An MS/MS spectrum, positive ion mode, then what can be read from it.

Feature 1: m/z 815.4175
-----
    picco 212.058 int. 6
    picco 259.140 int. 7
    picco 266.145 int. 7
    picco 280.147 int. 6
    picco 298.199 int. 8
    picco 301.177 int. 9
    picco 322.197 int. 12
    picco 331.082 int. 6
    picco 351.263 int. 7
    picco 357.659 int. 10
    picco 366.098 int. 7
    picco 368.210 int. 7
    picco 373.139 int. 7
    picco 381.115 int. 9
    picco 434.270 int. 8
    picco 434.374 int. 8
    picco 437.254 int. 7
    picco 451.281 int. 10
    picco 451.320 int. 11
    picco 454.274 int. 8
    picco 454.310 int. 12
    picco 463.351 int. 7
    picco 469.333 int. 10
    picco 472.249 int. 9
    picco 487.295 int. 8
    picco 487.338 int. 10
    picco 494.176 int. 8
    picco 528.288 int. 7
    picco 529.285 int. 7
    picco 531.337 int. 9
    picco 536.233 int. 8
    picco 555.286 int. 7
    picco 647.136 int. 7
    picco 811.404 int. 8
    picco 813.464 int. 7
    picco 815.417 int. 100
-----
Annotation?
Ion formula probably C42H64NaO14+. Another ion of the same compound would help confirm this. RT 4.3 min.

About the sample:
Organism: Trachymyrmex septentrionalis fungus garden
Instrument: maXis
Method: C18 reversed phase, ESI, maXis Q-TOF
Extract: dichloromethane/methanol
Material: fungus garden
Data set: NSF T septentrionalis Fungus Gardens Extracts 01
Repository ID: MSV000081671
